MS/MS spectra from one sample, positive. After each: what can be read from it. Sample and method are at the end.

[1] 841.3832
841.3828  100 C39H62NaO18+ precursor / 839.3987  23 / 781.3608  21 C37H58NaO16+ (loss of C2H4O2) / 721.3393  11 / 782.3665  9 / 279.2098  9 C21H27+ /
339.2300  7 / 541.2753  7 C29H42NaO8+ / 481.2549  6 C27H38NaO6+ / 280.2156  6
Call: Tentative composition C39H62NaO18+. Another ion of the same compound would help confirm this. tR 360 s.

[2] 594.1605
577.1330  100 C30H25O12+ (loss of NH3) / 193.0505  32 / 578.1426  32 C30H26O12+• / 301.1549  31 / 591.3788  24 / 89.0596  22 C4H9O2+ /
592.3689  17 / 291.2296  14 / 146.0950  13 / 385.0916  13 C20H17O8+
Call: Tentative composition C30H28NO12+. tR 362 s.

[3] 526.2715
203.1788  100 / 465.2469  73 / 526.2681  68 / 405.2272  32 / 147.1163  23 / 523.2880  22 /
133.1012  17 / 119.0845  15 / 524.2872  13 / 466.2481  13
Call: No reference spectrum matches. No confident formula. Fragments with one fitting formula: 147.1163 C11H15+, 133.1012 C10H13+, 119.0845 C9H11+. tR 363 s.

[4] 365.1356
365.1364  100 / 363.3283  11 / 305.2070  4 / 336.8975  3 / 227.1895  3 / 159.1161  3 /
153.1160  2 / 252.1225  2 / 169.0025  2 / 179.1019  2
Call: Tentative composition C20H22NaO5+. A better scan would help confirm this. tR 363 s.

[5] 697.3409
697.3417  100 C33H54NaO14+ precursor / 637.3188  20 C31H50NaO12+ (loss of C2H4O2) / 695.3612  14 / 577.2985  11 / 517.2751  7 C27H42NaO8+ / 457.2574  6 C25H38NaO6+ /
638.3245  5 / 255.2076  4 / 397.2330  4 C23H34NaO4+ / 635.3382  3 C32H52NaO11+ (loss of CH2O3)
Call: Tentative composition C33H54NaO14+. A better scan would help confirm this. tR 364 s.

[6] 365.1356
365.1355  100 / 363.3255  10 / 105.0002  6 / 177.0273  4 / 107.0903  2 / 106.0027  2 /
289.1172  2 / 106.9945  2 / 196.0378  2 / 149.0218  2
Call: Tentative composition C20H22NaO5+. A better scan would help confirm this. tR 364 s.

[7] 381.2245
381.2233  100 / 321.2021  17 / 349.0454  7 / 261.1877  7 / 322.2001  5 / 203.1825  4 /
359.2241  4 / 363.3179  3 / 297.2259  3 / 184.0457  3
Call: Tentative composition C19H34NaO6+. A better scan would help confirm this. tR 364 s.

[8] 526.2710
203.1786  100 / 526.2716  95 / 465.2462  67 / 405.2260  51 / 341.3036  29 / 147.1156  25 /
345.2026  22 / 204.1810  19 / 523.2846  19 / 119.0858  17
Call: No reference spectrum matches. No confident formula. Fragments with one fitting formula: 147.1156 C11H15+, 119.0858 C9H11+. tR 364 s.

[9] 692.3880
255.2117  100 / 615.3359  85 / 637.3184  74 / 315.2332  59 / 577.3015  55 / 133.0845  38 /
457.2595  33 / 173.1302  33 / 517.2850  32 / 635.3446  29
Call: Tentative composition C33H58NO14+. A better scan would help confirm this. tR 365 s.

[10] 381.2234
381.2249  100 C19H34NaO6+ precursor / 321.2045  19 / 379.2068  6 / 322.1988  3 / 319.1862  3 C17H28NaO4+ (loss of C2H6O2) / 169.1282  3 /
379.2463  3 / 179.1472  2 / 259.1762  2 / 177.1312  2
Call: Tentative composition C19H34NaO6+. A better scan would help confirm this. tR 365 s.

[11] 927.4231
927.4218  100 C43H68NaO20+ precursor / 925.4375  20 / 867.3964  15 C41H64NaO18+ (loss of C2H4O2) / 925.5543  13 / 627.3151  10 / 868.4036  9 /
807.3788  9 / 923.5783  8 / 305.2283  7 / 865.4185  6 C42H66NaO17+ (loss of CH2O3)
Call: Tentative composition C43H68NaO20+. A better scan would help confirm this. tR 365 s.

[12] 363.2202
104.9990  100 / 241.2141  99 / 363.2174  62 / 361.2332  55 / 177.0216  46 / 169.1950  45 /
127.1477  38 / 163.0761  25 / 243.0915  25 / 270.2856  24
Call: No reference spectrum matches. No confident formula. Fragments with one fitting formula: 169.1950 C12H25+, 127.1477 C9H19+. tR 366 s.

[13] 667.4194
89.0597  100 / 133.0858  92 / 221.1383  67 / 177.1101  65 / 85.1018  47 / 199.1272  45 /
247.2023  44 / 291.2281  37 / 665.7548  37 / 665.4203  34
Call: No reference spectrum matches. No confident formula. Fragments with one fitting formula: 133.0858 C6H13O3+, 89.0597 C4H9O2+, 85.1018 C6H13+. Often a marker: 133.0858 (polyethylene glycol unit), 89.0597 (polyethylene glycol unit); isomers are possible. tR 366 s.

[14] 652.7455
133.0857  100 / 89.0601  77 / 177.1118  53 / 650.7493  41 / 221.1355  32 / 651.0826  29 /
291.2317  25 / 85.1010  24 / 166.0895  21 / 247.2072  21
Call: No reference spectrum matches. No confident formula. Fragments with one fitting formula: 89.0601 C4H9O2+, 85.1010 C6H13+. Often a marker: 89.0601 (polyethylene glycol unit); isomers are possible. tR 368 s.

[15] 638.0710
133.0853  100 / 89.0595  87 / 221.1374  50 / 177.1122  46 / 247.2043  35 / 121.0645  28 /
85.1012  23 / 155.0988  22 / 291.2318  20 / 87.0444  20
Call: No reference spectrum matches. No confident formula. Fragments with one fitting formula: 89.0595 C4H9O2+, 87.0444 C4H7O2+, 85.1012 C6H13+. Often a marker: 89.0595 (polyethylene glycol unit); isomers are possible. tR 368 s.

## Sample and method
Sample origin: Homo sapiens
Instrument: maXis impact HD
Run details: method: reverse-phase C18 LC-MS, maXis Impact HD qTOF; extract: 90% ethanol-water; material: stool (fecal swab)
Project: American Gut Phase 1 - Metabolomics
MassIVE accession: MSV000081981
